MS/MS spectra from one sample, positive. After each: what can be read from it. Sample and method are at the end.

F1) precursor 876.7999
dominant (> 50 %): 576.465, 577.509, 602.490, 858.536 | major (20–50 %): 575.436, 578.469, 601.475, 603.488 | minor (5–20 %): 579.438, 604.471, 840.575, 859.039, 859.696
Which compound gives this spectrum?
Best ion formula, uncertain: C55H106NO6+. A better scan would help confirm this. Much of the strong signal is not assigned to this ion. It comes off at 29.8 min.

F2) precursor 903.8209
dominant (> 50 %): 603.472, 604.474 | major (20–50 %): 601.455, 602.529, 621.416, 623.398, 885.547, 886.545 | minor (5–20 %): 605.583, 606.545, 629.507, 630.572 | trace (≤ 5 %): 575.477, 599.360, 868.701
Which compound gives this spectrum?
Best ion formula, uncertain: C57H108NO6+. The selected precursor is its M+1 isotope peak. It comes off at 29.9 min.

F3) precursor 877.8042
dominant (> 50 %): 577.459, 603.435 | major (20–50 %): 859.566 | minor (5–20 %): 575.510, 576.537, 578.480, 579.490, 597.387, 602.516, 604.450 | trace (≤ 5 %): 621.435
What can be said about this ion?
Best ion formula, uncertain: C55H106NO6+. The selected precursor is its M+1 isotope peak. It comes off at 30.0 min.

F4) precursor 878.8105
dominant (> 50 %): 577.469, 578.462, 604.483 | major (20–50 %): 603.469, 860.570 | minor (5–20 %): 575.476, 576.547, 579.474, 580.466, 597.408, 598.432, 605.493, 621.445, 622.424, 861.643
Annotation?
Best ion formula, uncertain: C55H108NO6+. A better scan would help confirm this. Much of the strong signal is not assigned to this ion. It comes off at 30.1 min.

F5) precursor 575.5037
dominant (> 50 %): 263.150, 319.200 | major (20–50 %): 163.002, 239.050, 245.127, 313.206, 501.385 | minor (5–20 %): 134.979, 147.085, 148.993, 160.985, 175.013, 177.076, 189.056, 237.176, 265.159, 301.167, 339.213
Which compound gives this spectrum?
Best ion formula, uncertain: C37H67O4+. A better scan would help confirm this. Much of the strong signal is not assigned to this ion. It comes off at 30.1 min.

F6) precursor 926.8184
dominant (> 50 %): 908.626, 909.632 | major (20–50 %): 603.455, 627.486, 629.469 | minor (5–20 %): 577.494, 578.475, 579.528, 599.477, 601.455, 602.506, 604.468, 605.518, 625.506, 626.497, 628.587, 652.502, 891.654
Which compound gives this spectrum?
Best ion formula, uncertain: C59H108NO6+. A better scan would help confirm this. Much of the strong signal is not assigned to this ion. It comes off at 30.2 min.

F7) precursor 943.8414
dominant (> 50 %): 577.446 [C35H61O6+], 897.716 | major (20–50 %): 602.725, 661.573 [C42H77O5+] | minor (5–20 %): 253.220, 575.678, 603.787, 660.496, 915.318
What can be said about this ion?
Best ion formula, uncertain: C59H111N2O6+. This ion alone may not settle the call. (p = 0.56). It comes off at 30.5 min.

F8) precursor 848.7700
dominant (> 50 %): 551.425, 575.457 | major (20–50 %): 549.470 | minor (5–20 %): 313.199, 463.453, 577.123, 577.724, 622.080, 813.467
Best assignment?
Best ion formula, uncertain: C53H102NO6+. A better scan would help confirm this. Much of the strong signal is not assigned to this ion. It comes off at 30.6 min.

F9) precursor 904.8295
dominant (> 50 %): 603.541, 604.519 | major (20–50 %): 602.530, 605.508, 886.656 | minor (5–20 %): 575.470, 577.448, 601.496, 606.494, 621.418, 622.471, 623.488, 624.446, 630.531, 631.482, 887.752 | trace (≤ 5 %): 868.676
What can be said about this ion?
Best ion formula, uncertain: C57H110NO6+. Much of the strong signal is not assigned to this ion. It comes off at 30.6 min.

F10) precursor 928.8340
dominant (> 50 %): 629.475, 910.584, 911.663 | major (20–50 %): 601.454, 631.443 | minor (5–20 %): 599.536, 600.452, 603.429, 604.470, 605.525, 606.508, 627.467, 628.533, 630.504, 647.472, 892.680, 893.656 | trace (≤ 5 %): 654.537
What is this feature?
Best ion formula, uncertain: C59H110NO6+. Much of the strong signal is not assigned to this ion. It comes off at 30.6 min.

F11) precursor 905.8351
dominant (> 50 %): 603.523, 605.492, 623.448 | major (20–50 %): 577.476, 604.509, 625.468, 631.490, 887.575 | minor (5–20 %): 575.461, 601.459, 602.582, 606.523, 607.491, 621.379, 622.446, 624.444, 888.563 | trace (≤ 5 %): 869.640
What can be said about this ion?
Best ion formula, uncertain: C57H110NO6+. The selected precursor is its M+1 isotope peak. It comes off at 30.6 min.

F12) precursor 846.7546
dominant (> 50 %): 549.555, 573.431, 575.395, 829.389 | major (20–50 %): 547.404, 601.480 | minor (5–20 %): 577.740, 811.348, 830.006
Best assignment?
Best ion formula, uncertain: C53H100NO6+. Much of the strong signal is not assigned to this ion. It comes off at 30.7 min.

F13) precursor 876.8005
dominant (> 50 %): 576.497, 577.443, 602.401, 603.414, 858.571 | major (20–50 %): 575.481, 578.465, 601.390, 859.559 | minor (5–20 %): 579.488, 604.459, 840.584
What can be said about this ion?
Best ion formula, uncertain: C55H106NO6+. A better scan would help confirm this. Much of the strong signal is not assigned to this ion. It comes off at 31.0 min.

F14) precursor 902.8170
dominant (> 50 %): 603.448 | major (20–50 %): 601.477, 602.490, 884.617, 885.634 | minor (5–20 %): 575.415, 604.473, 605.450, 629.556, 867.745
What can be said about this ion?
Best ion formula, uncertain: C57H108NO6+. Much of the strong signal is not assigned to this ion. It comes off at 31.0 min.

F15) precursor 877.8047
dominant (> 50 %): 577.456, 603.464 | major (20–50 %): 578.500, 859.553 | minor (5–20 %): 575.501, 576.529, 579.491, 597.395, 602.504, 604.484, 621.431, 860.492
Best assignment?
Best ion formula, uncertain: C55H106NO6+. The selected precursor is its M+1 isotope peak. It comes off at 31.0 min.

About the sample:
Organism or sample type: Mus musculus
Instrument: LTQ-FT Thermo Scientific
Material: hepatocyte lipid droplets
Treatment: fasted, normal chow diet
Method: phospholipid positive mode LC-MS, FT-ICR
Genotype: wild type
Study: MetaboLights MTBLS26 - GNPS Lipidomic analysis of lipid droplets from murine hepatocytes reveals distinct signatures for nutritional stress.
